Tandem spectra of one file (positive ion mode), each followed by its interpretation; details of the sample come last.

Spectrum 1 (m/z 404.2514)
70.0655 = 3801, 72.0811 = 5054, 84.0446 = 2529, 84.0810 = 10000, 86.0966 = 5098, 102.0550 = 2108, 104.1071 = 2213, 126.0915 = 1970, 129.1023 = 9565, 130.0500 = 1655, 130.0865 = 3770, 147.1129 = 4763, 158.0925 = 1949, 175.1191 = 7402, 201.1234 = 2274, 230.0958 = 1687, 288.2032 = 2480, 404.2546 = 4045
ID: Likely formula C17H33N5O6 ([M+H]+, ion C17H34N5O6+). This scan alone may not settle the call. Estimated probability 0.78. It comes off at 18 s.
Annotated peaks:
- 70.0655: C4H8N+
- 72.0811: C4H10N+
- 84.0446: C4H6NO+
- 84.0810: C5H10N+
- 86.0966: C5H12N+
- 102.0550: C4H8NO2+
- 104.1071: C5H14NO+
- 126.0915: C7H12NO+
- 130.0500: C5H8NO3+
- 130.0865: C6H12NO2+
- 147.1129: C6H15N2O2+
- 158.0925: C6H12N3O2+
- 175.1191: C6H15N4O2+
- 201.1234: C9H17N2O3+
- 288.2032: C12H26N5O3+
- 404.2546: precursor

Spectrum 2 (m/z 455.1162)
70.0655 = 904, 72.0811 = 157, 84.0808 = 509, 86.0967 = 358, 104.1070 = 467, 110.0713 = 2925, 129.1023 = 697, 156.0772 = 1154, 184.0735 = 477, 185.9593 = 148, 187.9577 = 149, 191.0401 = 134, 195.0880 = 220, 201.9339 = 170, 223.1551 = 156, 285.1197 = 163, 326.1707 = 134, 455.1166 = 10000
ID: Fragments with one fitting formula: 110.0713 C5H8N3+, 104.1070 C5H14NO+, 86.0967 C5H12N+, 84.0808 C5H10N+, 72.0811 C4H10N+, 70.0655 C4H8N+. It comes off at 14 s.

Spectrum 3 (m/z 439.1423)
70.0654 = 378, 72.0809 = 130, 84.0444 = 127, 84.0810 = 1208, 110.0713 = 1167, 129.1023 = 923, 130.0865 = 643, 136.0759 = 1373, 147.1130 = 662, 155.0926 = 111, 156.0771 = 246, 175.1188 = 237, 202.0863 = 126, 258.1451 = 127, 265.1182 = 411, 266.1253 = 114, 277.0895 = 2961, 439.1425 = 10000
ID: Likely formula C16H24N4O9 ([M+Na]+, ion C16H24N4NaO9+). This ion alone may not settle the call. Estimated probability 0.78. It comes off at 17 s.
Annotated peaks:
- 70.0654: C4H8N+
- 72.0809: C4H10N+
- 84.0444: C4H6NO+
- 84.0810: C5H10N+
- 110.0713: C5H8N3+
- 130.0865: C6H12NO2+
- 136.0759: C8H10NO+
- 147.1130: C6H15N2O2+
- 156.0771: C6H10N3O2+
- 175.1188: C6H15N4O2+
- 202.0863: C12H12NO2+
- 258.1451: C11H20N3O4+
- 265.1182: C13H17N2O4+
- 277.0895: C9H18NaO8+
- 439.1425: precursor

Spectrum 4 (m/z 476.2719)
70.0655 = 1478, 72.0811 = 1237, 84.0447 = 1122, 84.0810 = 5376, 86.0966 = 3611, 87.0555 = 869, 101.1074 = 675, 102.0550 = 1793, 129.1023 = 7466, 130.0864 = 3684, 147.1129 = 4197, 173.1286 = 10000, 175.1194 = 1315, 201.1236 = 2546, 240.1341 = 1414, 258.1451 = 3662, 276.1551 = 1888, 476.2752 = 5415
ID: Candidate ion formulas, none certain: C20H38N5O8+ 0.09. Fragments with one fitting formula: 173.1286 C8H17N2O2+, 147.1129 C6H15N2O2+, 130.0864 C6H12NO2+, 102.0550 C4H8NO2+, 101.1074 C5H13N2+, 87.0555 C3H7N2O+, 86.0966 C5H12N+, 84.0810 C5H10N+, 84.0447 C4H6NO+, 72.0811 C4H10N+, 70.0655 C4H8N+. It comes off at 17 s.

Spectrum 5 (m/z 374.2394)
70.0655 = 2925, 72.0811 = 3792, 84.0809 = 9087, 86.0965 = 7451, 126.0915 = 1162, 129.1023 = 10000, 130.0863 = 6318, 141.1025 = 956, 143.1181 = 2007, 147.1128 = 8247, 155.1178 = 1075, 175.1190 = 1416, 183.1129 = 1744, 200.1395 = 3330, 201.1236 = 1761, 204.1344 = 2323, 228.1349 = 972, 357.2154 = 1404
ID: Tentatively asparagylleucyllysine, CC(C)CC(NC(=O)C(N)CC(N)=O)C(=O)NC(CCCCN)C(=O)O or a related isomer (C16H31N5O5, [M+H]+). Likely class: Polypeptides. Estimated probability 0.52. It comes off at 16 s.
Annotated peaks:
- 70.0655: C4H8N+
- 72.0811: C4H10N+
- 84.0809: C5H10N+
- 86.0965: C5H12N+
- 126.0915: C7H12NO+
- 130.0863: C6H12NO2+
- 141.1025: C7H13N2O+
- 143.1181: C7H15N2O+
- 147.1128: C6H15N2O2+
- 155.1178: C8H15N2O+
- 175.1190: C6H15N4O2+
- 183.1129: C9H15N2O2+
- 200.1395: C9H18N3O2+
- 201.1236: C9H17N2O3+
- 204.1344: C8H18N3O3+
- 228.1349: C10H18N3O3+
Candidates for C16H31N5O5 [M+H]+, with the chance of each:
- asparagylleucyllysine, CC(C)CC(NC(=O)C(N)CC(N)=O)C(=O)NC(CCCCN)C(=O)O: 21%
- asparagylisoleucyllysine, CCC(C)C(NC(=O)C(N)CC(N)=O)C(=O)NC(CCCCN)C(=O)O: 7%
- something else: 72%

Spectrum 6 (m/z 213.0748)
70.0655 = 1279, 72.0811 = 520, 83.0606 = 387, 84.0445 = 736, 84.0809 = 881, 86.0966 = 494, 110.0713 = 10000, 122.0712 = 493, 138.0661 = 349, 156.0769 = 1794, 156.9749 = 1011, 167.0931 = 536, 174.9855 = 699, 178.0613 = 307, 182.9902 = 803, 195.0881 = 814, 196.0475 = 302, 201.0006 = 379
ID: Tentatively Arginine, NC(N)=NCCCC(N)C(=O)O or a related isomer (C6H14N4O2, [M+K]+). Likely class: Carboxylic acids and derivatives. Estimated probability 0.58. It comes off at 14 s.
Annotated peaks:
- 70.0655: C4H8N+
- 72.0811: C4H10N+
- 84.0445: C4H6NO+
- 84.0809: C5H10N+
- 86.0966: C5H12N+
- 110.0713: C5H8N3+
- 122.0712: C6H8N3+ (loss of H6KNO2)
- 156.0769: C6H10N3O2+ (loss of H4KN)
Candidates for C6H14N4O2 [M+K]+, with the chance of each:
- Arginine, NC(N)=NCCCC(N)C(=O)O: 34%
- something else: 66%

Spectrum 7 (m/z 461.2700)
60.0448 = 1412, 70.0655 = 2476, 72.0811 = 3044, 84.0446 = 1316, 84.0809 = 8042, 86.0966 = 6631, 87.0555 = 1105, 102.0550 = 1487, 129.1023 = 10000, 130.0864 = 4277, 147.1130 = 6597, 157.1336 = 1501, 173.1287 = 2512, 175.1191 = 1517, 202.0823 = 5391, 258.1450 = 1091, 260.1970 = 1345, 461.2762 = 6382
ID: Fragments with one fitting formula: 173.1287 C8H17N2O2+, 157.1336 C8H17N2O+, 147.1130 C6H15N2O2+, 130.0864 C6H12NO2+, 102.0550 C4H8NO2+, 87.0555 C3H7N2O+, 86.0966 C5H12N+, 84.0809 C5H10N+, 84.0446 C4H6NO+, 72.0811 C4H10N+, 70.0655 C4H8N+, 60.0448 C2H6NO+. It comes off at 18 s.

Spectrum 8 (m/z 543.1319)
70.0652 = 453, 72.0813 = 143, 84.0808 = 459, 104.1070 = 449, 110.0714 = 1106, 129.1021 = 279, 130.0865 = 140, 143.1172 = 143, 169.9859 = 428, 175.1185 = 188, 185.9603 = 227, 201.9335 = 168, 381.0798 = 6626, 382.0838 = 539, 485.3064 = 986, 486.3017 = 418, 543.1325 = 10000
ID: Likely formula C21H28O15 ([M+Na]+, ion C21H28NaO15+). This scan alone may not settle the call. Estimated probability 0.88. It comes off at 15 s.
Annotated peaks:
- 381.0798: C15H18NaO10+
- 543.1325: precursor

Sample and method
Species: Mus musculus
Mass spectrometer: Q Exactive
Preparation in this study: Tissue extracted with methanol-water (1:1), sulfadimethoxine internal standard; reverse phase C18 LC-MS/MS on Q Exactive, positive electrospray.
Extract: methanol-water (1:1)
Method: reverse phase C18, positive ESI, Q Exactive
Data set: ABX 3D Mouse Plates 1-16
